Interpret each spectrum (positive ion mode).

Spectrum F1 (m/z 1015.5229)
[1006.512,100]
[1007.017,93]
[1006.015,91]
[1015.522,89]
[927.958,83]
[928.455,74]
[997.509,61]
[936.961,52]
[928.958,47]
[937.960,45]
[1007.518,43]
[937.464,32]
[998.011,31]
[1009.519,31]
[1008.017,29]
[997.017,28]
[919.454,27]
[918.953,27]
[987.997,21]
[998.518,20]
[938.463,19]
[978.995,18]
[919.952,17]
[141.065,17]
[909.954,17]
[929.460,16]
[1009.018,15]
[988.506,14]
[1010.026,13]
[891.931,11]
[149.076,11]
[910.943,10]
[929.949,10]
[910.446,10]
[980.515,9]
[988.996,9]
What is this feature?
Neutral losses: H2O to 997.509, HCN to 988.506, C6H6 to 937.464. Retention 2.0 min.

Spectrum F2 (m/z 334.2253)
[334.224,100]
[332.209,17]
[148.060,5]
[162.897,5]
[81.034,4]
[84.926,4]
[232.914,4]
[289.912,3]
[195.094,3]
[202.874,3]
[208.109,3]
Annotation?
Ranked ion formulas (unconfirmed): C16H32NO6+, score 0.12. Retention 3.8 min.

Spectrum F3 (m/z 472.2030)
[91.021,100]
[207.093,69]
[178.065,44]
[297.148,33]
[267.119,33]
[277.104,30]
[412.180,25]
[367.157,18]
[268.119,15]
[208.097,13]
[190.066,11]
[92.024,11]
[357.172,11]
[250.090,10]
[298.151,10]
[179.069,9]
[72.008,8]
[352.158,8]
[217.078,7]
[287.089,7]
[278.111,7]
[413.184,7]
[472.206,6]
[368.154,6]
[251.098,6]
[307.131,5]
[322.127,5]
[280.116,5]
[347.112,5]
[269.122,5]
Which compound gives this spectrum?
Neutral losses: C2H4O2 to 412.180. By mass alone: 72.008 C2H2NO2+. Retention 2.2 min.

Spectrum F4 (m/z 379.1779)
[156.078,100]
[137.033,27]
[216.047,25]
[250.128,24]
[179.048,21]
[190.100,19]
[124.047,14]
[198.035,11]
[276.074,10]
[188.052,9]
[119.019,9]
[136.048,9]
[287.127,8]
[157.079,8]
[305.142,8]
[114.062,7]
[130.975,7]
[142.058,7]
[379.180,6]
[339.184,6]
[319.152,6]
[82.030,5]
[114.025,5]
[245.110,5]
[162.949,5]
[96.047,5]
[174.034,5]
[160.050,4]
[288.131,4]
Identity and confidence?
By mass alone: 82.030 C4H4NO+. Retention 0.9 min.

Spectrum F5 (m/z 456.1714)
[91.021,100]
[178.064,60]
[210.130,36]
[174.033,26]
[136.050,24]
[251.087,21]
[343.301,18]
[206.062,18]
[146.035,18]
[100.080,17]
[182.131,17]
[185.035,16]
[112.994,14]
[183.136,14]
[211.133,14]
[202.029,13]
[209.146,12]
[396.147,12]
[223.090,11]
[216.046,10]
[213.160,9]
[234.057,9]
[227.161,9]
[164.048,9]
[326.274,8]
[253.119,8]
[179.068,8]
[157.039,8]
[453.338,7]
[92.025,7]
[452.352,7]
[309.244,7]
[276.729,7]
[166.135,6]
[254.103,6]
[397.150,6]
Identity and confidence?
Neutral losses: C2H4O2 to 396.147. Retention 1.0 min.

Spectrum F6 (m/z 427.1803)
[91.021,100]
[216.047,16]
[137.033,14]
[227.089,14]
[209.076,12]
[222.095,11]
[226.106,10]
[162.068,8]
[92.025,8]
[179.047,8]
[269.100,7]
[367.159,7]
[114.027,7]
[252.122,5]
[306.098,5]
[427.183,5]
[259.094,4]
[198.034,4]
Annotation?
Ranked ion formulas (unconfirmed): C22H27N4O3S+, score 0.14. Retention 2.3 min.

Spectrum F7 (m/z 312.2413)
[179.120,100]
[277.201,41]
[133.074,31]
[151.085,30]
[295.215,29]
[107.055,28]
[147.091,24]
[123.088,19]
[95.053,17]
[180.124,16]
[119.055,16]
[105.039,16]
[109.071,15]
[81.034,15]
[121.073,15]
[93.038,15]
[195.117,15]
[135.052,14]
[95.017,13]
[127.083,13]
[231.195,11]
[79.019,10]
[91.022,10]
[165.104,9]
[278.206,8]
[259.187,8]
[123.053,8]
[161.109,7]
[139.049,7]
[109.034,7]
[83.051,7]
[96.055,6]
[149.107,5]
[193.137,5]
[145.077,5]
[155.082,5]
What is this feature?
Neutral losses: NH3 to 295.215, H2O + NH3 to 277.201. Retention 3.8 min.

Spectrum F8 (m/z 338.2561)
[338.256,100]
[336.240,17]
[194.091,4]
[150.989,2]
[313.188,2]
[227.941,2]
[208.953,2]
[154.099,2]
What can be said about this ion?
No confident match or formula. Retention 4.0 min.

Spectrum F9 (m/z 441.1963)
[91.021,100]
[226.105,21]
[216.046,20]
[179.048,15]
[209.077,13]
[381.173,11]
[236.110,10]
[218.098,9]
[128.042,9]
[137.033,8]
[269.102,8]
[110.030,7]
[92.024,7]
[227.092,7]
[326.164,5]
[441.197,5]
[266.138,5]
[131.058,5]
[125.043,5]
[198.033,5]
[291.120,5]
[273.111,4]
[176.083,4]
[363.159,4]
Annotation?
Neutral losses: C2H4O2 to 381.173. Ranked ion formulas (unconfirmed): C23H29N4O3S+, score 0.36. Retention 3.1 min.

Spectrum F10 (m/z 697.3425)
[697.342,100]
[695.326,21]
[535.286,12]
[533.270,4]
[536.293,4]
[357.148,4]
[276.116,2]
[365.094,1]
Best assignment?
C33H54NaO14+; most likely C33H54O14 as [M+Na]+. No structure assigned. A better scan would help confirm this. Confidence 0.73. Retention 4.0 min.
Peak formulas, by exact mass: 533.270 C27H42NaO9+ loss of C6H12O5; 535.286 C27H44NaO9+ loss of C6H10O5; 697.342 precursor

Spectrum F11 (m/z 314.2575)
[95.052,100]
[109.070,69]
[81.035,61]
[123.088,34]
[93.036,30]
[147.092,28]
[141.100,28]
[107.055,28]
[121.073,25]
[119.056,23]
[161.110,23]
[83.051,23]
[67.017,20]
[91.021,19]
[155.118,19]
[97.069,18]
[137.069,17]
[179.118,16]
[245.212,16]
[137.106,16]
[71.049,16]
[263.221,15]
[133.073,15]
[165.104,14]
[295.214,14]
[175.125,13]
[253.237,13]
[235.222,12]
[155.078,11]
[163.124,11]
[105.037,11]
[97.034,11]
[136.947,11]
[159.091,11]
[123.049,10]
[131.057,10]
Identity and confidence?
By mass alone: 81.035 C5H5O+. Retention 4.1 min.

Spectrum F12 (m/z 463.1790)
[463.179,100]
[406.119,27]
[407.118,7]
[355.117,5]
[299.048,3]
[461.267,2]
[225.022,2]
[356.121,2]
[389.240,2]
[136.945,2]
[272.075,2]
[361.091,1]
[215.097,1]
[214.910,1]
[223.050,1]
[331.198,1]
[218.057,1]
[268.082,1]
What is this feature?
Neutral losses: C4H8 to 407.118. Retention 2.6 min.

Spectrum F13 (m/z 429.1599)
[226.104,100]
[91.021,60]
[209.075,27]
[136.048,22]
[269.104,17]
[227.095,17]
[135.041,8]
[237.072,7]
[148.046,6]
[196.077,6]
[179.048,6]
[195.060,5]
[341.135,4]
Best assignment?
Ranked ion formulas (unconfirmed): C21H25N4O4S+, score 0.26. Retention 2.2 min.

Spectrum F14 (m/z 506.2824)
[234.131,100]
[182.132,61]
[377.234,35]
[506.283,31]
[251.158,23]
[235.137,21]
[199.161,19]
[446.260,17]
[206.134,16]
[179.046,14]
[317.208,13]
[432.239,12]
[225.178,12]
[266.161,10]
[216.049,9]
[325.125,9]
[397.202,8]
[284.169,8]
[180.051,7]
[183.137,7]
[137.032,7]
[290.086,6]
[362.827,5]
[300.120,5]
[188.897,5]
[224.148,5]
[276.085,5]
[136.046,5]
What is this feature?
Neutral losses: C2H4O2 to 446.260, C5H7NO3 to 377.234. Retention 2.1 min.

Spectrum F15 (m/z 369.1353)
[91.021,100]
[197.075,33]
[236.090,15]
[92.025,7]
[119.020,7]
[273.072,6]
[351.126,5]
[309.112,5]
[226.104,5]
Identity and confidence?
Ranked ion formulas (unconfirmed): C13H25N2O8S+, score 0.23. Retention 0.7 min.

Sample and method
Source: Cyanobacteria
Mass spectrometer: maXis
Sample: method: C18 reversed phase, ESI, maXis Q-TOF
Title: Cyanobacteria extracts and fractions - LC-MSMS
